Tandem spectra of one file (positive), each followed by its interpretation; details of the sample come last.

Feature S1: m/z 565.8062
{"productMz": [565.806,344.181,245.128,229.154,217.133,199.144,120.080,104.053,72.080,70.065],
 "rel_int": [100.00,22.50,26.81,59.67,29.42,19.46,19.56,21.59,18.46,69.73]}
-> Low-mass fragments fit 72.080 C4H10N+, 70.065 C4H8N+. Commonly read as 70.065 (proline immonium), though other structures fit. Elutes at 6.8 min.

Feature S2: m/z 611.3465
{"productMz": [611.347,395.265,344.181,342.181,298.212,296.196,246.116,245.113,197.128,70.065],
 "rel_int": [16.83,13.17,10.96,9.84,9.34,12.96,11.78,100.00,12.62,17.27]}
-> Low-mass fragments fit 70.065 C4H8N+. Commonly read as 70.065 (proline immonium), though other structures fit. Elutes at 6.9 min.

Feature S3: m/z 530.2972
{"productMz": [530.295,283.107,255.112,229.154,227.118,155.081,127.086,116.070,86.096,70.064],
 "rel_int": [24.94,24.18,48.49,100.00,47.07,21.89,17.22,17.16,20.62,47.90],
 "label": ["precursor","C16H15N2O3+","C15H15N2O2+","","C14H15N2O+","C7H11N2O2+","C6H11N2O+","C5H10NO2+","C5H12N+","C4H8N+"]}
-> Ion formula probably C27H40N5O6+. This scan alone may not settle the call. Confidence 0.51. Elutes at 6.8 min.
Chance of each structure for C27H39N5O6 [M+H]+: CCC(C)C(NC(=O)C1CCCN1C(=O)C(Cc1ccccc1)NC(=O)C1CCCN1C(=O)CN)C(=O)O (0.22); CC(C)CC(NC(=O)C1CCCN1C(=O)C(Cc1ccccc1)NC(=O)C1CCCN1C(=O)CN)C(=O)O (0.09); not listed (0.69)

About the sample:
Source: Burkholderia
Mass spectrometer: impact
This injection: time: 24 h; medium: LB; extract: solid-phase extraction
Dataset: Burkholderia trimethoprim LB
MassIVE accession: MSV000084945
